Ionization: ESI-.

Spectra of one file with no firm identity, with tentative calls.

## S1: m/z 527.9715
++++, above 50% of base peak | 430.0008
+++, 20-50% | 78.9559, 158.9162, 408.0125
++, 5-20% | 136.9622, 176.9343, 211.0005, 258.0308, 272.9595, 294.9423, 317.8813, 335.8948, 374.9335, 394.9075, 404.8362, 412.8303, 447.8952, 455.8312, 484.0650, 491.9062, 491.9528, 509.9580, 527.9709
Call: Reads as inorganic or metal-containing ion. Confidence 0.80.

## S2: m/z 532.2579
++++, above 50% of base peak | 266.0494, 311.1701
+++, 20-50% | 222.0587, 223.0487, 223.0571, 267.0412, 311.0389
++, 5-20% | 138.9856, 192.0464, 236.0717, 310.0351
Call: Tentative formulas, best first: C25H42NO9S- (100% of fragment height); C25H44NO7P2- (100% of fragment height).

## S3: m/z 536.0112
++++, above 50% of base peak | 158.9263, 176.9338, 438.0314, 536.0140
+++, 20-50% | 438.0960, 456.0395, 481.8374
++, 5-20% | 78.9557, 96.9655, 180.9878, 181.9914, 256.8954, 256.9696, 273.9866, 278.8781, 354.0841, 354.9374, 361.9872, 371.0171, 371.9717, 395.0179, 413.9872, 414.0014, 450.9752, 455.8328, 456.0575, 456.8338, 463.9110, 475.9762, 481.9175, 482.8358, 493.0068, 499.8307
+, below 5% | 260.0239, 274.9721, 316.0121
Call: Precursor loses HPO3 to 456.0395, H3PO4 to 438.0314.

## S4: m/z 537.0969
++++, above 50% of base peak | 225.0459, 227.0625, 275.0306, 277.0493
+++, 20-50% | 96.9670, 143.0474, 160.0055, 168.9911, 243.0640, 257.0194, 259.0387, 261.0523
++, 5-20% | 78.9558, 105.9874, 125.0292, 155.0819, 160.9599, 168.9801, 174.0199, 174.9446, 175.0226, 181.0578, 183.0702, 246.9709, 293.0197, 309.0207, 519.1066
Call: Tentative composition C18H25N4O11S2-. Confidence 0.83.
Annotated peaks: 143.0474: C10H7O- | 155.0819: C7H11N2O2- | 160.0055: C5H6NO3S- | 168.9911: C2H5N2O5S- | 174.0199: C6H8NO3S-

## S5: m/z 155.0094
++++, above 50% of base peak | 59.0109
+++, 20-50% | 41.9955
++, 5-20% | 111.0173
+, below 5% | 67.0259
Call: Tentative composition C5H3N2O4-. This spectrum alone may not be enough to confirm it. Some main peaks are unassigned, so the spectrum may be mixed.

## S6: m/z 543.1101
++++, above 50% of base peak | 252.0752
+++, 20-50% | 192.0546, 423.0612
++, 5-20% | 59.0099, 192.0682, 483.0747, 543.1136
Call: Tentative formulas, best first: C21H23N2O15- (89% of fragment height).

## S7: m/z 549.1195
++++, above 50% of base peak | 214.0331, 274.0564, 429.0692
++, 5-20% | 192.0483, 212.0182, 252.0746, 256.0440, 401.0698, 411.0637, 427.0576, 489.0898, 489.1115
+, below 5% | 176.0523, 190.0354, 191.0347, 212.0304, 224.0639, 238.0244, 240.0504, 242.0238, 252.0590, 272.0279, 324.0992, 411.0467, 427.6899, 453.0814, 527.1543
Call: The ion at 274.0564 would be the monomer if this is a proton-bound dimer. Tentative formulas, best first: C24H25N2O11S- (94% of fragment height).

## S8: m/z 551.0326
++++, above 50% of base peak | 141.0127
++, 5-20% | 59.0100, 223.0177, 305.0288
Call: Likely salt cluster ion: C14H21O14Na6-. Confidence 0.94.

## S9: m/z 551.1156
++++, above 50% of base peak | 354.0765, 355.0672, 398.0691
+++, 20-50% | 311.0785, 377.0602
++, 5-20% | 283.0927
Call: Tentative formulas, best first: C23H23N2O14- (100% of fragment height).

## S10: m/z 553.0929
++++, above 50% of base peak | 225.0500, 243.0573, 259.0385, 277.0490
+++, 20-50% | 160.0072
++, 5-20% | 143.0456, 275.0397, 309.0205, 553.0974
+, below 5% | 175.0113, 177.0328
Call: Tentative formulas, best first: C14H27N4O15P2- (91% of fragment height).

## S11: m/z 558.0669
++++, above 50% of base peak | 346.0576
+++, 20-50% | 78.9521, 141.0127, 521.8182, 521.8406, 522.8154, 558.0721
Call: Tentative composition C15H22N5O14P2-.

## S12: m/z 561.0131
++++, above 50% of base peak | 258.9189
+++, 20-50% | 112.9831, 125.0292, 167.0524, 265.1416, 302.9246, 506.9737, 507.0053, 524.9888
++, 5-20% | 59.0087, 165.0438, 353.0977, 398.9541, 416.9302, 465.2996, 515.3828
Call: Precursor loses 3 H2O to 506.9737, C6H10O5 to 398.9541.

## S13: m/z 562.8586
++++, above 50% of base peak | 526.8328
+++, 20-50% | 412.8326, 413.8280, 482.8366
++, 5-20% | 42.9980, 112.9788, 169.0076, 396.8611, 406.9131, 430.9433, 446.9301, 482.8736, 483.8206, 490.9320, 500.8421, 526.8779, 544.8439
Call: Precursor loses H2O to 544.8439, HCl to 526.8779, 2 H2O to 526.8328.

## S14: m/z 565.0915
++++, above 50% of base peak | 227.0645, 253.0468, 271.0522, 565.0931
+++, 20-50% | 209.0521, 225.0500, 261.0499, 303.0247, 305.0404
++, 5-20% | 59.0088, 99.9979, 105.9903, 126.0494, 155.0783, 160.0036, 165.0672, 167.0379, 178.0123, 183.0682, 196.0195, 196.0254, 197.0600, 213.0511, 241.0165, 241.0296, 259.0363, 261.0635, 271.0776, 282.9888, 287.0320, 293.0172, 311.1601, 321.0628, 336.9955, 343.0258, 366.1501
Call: Tentative formulas, best first: C15H27N4O15P2- (94% of fragment height).

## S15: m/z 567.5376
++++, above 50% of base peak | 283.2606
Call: Likely formula C36H72O4 ([M-H]-, ion C36H71O4-). Confidence 0.85.
Annotated peaks: 283.2606: C18H35O2-
